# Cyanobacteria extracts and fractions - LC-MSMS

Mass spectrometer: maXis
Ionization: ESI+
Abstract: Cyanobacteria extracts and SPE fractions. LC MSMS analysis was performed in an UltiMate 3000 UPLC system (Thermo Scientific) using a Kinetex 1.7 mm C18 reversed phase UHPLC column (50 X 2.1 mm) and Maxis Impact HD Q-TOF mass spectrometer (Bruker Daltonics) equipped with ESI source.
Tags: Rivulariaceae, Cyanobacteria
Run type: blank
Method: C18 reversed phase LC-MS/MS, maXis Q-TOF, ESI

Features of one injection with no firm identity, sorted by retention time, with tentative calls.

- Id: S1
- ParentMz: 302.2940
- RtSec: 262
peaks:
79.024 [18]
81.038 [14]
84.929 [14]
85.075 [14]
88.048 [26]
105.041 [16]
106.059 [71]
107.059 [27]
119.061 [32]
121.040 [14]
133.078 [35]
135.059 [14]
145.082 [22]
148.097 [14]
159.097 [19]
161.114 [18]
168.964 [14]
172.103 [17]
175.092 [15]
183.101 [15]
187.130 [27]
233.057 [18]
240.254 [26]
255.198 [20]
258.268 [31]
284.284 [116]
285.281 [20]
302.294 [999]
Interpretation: Fragments with one fitting formula: 85.075 C4H9N2+.

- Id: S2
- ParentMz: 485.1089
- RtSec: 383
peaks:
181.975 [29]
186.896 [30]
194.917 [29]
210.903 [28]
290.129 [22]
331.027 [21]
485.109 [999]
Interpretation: Tentative composition C22H22NaO11+. This scan alone may not settle the call.

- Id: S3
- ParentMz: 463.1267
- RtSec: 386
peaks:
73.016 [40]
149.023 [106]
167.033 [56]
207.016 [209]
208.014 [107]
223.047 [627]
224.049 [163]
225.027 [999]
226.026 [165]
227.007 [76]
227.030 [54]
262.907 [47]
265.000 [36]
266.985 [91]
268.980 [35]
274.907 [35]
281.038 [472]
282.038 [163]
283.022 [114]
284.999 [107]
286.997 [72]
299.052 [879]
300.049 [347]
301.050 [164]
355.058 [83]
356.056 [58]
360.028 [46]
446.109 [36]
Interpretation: Tentative composition C22H23O11+. Another ion of the same compound would help confirm this. Much of the strong signal is not assigned to this ion.

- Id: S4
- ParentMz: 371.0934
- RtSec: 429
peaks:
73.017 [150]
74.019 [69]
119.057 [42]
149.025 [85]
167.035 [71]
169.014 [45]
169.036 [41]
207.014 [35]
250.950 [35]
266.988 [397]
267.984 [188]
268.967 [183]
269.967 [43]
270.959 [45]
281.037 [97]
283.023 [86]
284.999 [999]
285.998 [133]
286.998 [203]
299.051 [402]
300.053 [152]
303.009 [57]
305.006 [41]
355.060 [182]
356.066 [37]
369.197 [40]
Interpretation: Likely iron adduct ion: FeC14H23N2O6+. This scan alone may not settle the call.

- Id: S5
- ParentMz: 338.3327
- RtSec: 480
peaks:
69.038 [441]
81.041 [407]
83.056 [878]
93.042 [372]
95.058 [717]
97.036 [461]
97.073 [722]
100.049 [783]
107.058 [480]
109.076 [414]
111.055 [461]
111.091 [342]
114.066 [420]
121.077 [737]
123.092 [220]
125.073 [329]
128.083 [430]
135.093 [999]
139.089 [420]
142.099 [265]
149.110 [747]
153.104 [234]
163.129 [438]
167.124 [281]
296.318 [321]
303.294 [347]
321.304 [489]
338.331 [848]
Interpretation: Losses from the precursor: NH3 to 321.304, H2O + NH3 to 303.294, C2H2O to 296.318. Fragments with one fitting formula: 123.092 C7H11N2+, 111.091 C6H11N2+, 109.076 C6H9N2+, 100.049 C3H6N3O+.

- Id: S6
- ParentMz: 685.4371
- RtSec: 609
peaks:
223.049 [11] [C9H13NaO3P+]
225.028 [6] [C8H11NaO4P+]
299.050 [10]
355.060 [5]
685.437 [999] [C42H63NaO4P+ precursor]
Interpretation: [M+Na]+ of C42H63O4P, probably Tris(2,4-di-tert-butylphenyl)phosphate, CC(C)(C)c1ccc(OP(=O)(Oc2ccc(C(C)(C)C)cc2C(C)(C)C)Oc2ccc(C(C)(C)C)cc2C(C)(C)C)c(C(C)(C)C)c1. Class: Organic phosphoric acids and derivatives. Another ion of the same compound would help confirm this.

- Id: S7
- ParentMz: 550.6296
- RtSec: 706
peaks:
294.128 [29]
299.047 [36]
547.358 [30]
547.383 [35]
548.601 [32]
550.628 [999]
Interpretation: Tentative composition C38H80N+.

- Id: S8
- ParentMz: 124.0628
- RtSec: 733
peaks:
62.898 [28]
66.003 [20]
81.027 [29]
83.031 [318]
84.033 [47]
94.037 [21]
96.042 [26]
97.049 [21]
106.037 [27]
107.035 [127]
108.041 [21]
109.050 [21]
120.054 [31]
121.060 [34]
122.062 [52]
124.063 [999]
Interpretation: Tentative composition C4H6N5+. May be an in-source fragment.

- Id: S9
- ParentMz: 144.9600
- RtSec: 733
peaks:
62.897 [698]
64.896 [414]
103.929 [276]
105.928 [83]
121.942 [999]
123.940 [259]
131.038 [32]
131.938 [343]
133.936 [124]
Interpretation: Likely inorganic or metal-containing ion.

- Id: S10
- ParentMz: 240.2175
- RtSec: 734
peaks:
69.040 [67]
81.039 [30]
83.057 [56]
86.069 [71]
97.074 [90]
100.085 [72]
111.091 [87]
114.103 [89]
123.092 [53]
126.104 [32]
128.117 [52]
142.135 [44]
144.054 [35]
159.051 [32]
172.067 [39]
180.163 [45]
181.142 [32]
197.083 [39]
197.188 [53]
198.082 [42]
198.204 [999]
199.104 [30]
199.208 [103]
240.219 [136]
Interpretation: Losses from the precursor: C2H2O to 198.204. Fragments with one fitting formula: 128.117 C6H14N3+, 123.092 C7H11N2+.

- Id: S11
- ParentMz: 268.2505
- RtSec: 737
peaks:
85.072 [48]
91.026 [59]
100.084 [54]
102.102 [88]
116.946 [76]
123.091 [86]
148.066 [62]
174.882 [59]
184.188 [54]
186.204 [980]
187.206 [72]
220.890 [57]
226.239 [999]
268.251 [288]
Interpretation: Losses from the precursor: C2H2O to 226.239. Fragments with one fitting formula: 102.102 C4H12N3+.

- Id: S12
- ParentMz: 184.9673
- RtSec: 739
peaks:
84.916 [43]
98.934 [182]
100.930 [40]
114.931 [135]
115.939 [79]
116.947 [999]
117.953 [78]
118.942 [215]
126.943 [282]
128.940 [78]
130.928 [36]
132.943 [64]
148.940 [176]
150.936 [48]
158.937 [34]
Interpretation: Likely inorganic or metal-containing ion.

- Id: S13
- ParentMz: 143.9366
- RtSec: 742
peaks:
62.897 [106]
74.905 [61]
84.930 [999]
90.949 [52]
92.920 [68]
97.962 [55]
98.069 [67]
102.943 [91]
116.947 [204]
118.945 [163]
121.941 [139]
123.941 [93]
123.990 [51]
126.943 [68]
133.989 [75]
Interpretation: Likely inorganic or metal-containing ion. This scan alone may not settle the call.

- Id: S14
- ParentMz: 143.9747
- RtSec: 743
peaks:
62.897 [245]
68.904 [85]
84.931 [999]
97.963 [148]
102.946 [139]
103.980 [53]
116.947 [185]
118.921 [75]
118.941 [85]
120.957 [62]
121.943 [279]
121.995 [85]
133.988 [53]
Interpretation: Likely inorganic or metal-containing ion.

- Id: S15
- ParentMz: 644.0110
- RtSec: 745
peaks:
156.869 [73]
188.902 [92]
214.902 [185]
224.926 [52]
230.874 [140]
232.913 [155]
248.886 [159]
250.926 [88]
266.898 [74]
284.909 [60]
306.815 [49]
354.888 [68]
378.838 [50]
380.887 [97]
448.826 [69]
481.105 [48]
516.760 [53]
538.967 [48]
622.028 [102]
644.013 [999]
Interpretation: Likely inorganic or metal-containing ion. This scan alone may not settle the call.

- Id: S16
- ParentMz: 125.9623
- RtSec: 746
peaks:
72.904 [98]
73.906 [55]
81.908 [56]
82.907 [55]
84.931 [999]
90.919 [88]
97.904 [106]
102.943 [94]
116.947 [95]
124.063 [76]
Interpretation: Likely inorganic or metal-containing ion.

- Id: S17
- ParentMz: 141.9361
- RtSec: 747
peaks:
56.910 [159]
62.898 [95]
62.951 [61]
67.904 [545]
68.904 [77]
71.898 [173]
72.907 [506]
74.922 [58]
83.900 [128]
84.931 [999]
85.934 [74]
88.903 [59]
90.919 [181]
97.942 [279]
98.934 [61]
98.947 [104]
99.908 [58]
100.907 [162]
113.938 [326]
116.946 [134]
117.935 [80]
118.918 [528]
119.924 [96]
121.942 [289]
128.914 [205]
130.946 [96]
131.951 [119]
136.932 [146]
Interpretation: Likely inorganic or metal-containing ion.
